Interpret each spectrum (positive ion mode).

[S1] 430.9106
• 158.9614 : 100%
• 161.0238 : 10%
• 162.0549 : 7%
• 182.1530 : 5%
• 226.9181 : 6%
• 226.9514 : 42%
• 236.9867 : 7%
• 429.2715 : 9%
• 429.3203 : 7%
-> Reads as inorganic or metal-containing ion. tR 656 s.

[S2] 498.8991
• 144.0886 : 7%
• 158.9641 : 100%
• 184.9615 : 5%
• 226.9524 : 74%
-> Reads as inorganic or metal-containing ion. tR 657 s.

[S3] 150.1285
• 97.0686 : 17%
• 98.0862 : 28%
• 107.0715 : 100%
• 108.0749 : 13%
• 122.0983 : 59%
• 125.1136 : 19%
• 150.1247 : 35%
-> Losses from the precursor: C2H4 to 122.0983. Tentative composition C10H16N+. A better scan would help confirm this. Some main peaks are unassigned, so the spectrum may be mixed. tR 675 s.

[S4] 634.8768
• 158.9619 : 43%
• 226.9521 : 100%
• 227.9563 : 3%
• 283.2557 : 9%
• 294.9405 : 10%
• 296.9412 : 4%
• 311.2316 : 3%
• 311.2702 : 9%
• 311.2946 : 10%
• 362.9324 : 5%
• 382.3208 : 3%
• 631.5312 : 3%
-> Reads as inorganic or metal-containing ion. tR 685 s.

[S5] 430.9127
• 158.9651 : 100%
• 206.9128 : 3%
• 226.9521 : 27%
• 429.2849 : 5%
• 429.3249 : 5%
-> Reads as inorganic or metal-containing ion. tR 688 s.

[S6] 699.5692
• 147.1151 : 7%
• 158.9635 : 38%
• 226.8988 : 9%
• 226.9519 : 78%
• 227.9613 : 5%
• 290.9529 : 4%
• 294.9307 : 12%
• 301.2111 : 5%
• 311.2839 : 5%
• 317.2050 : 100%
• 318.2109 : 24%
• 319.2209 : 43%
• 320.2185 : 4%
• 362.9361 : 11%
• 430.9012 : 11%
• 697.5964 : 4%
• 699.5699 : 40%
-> Reads as inorganic or metal-containing ion. tR 694 s.

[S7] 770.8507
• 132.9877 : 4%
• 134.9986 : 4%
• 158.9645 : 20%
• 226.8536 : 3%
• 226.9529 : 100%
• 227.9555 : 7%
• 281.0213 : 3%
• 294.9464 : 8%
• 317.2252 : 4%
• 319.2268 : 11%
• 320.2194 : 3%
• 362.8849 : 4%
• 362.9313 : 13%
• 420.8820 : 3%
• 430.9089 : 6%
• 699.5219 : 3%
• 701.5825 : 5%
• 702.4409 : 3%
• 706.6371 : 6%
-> Probably not a sample metabolite as such: salt cluster ion, C11H7O18F6Na10+. tR 694 s.

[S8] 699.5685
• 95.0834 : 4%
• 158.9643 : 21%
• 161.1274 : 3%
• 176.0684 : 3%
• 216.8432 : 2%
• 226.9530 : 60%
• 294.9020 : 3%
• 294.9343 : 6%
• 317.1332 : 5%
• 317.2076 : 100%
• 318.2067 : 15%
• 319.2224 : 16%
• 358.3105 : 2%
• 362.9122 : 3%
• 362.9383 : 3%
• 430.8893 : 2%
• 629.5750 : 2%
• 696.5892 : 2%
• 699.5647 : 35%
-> Reads as inorganic or metal-containing ion. tR 696 s.

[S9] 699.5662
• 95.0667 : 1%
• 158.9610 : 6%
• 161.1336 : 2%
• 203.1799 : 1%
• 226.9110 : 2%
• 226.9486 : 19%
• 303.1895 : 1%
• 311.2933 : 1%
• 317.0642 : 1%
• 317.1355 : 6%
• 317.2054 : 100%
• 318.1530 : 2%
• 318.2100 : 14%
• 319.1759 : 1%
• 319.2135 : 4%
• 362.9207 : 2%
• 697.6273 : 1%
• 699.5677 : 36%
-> Reads as inorganic or metal-containing ion. A better scan would help confirm this. tR 702 s.

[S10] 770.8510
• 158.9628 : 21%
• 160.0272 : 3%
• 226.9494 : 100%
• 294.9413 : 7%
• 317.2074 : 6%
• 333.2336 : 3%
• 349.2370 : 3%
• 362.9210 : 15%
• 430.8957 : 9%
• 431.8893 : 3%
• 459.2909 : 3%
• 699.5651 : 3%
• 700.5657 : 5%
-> Probably not a sample metabolite as such: salt cluster ion, C11H7O18F6Na10+. tR 705 s.

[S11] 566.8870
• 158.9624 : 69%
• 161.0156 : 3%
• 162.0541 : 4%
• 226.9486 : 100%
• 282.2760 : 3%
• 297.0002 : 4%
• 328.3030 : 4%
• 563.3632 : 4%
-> Probably not a sample metabolite as such: salt cluster ion, C8O8F12Na5+. tR 715 s.

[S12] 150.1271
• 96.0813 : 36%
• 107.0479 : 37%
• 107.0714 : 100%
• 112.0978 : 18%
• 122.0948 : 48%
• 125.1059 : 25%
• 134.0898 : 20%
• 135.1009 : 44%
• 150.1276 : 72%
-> Peaks explained: 122.0948 C8H12N+, 96.0813 C6H10N+. Tentative composition C10H16N+. tR 717 s.

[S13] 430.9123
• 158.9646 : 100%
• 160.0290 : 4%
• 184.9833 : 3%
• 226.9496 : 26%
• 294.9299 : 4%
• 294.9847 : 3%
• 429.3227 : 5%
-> Reads as inorganic or metal-containing ion. tR 720 s.

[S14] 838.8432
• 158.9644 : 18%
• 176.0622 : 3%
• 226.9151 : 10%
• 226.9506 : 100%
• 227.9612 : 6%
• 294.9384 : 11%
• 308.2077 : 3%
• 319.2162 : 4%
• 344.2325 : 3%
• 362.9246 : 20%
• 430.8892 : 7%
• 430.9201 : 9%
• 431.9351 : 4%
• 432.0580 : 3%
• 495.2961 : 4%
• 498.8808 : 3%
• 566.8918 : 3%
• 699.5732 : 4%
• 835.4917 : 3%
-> Probably not a sample metabolite as such: salt cluster ion, C12H8O20F6Na11+. tR 721 s.

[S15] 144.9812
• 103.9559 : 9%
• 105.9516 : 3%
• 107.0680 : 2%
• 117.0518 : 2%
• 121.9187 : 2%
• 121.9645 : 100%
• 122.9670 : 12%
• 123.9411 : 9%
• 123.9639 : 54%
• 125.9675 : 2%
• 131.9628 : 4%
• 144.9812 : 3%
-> Reads as inorganic or metal-containing ion. tR 727 s.

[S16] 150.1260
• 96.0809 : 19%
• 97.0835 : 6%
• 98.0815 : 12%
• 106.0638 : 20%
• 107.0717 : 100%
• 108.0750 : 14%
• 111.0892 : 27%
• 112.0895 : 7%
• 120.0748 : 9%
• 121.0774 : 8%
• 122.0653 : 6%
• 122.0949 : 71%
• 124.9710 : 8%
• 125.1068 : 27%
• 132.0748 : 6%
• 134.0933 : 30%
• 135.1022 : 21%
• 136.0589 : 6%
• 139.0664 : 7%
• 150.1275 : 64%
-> Losses from the precursor: C2H4 to 122.0949. The ion is C10H16N+. A better scan would help confirm this. tR 730 s.

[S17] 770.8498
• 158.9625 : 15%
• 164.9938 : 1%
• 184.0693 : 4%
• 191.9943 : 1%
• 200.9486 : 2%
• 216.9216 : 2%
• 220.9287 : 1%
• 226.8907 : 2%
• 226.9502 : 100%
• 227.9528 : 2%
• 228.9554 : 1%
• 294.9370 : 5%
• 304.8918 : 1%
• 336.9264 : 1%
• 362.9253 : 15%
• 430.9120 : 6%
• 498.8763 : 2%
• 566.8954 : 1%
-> Probably not a sample metabolite as such: salt cluster ion, C11H7O18F6Na10+. tR 737 s.

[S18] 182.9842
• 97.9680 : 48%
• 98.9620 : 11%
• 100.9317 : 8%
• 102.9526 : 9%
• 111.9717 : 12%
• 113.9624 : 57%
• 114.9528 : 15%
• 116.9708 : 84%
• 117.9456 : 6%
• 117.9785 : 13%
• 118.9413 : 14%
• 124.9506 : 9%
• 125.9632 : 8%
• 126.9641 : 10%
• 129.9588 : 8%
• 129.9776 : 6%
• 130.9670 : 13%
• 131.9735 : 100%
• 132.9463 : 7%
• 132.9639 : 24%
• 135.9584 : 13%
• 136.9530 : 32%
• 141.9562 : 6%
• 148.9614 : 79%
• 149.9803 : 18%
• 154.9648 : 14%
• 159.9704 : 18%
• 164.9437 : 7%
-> Reads as inorganic or metal-containing ion. tR 744 s.

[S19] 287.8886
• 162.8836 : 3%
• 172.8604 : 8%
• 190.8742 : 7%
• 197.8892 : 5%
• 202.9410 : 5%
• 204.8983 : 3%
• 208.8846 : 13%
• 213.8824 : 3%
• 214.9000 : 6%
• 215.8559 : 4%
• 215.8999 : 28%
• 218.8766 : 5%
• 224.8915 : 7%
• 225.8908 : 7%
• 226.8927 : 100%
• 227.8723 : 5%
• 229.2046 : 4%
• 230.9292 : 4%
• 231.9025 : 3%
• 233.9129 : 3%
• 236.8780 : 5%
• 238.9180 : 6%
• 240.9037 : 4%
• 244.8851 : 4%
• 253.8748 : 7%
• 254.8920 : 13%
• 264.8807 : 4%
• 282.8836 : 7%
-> Reads as inorganic or metal-containing ion. tR 747 s.

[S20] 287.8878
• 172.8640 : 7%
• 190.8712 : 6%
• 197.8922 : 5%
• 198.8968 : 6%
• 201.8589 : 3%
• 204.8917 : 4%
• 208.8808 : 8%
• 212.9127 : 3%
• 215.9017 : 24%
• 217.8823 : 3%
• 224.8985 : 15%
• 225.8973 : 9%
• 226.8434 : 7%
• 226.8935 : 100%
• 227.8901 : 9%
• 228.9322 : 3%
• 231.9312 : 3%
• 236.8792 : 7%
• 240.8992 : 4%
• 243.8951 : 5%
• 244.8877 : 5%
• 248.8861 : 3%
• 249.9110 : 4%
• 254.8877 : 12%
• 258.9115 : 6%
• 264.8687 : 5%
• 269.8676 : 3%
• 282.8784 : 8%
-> Reads as inorganic or metal-containing ion. tR 750 s.

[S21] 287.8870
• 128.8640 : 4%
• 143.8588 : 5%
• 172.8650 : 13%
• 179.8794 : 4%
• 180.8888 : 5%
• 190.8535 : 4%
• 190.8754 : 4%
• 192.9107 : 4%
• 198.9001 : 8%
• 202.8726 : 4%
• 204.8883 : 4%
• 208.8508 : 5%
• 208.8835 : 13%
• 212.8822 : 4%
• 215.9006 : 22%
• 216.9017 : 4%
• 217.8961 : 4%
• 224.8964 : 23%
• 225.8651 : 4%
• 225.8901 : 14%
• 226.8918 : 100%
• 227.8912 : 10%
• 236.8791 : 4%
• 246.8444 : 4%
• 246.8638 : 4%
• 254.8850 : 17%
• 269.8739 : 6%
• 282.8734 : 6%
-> Reads as inorganic or metal-containing ion. tR 752 s.

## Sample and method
Source given for the study: animalia
Mass spectrometer: maXis
Preparation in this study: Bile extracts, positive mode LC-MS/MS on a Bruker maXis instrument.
Method: positive mode LC-MS/MS, maXis
Material: bile
Title: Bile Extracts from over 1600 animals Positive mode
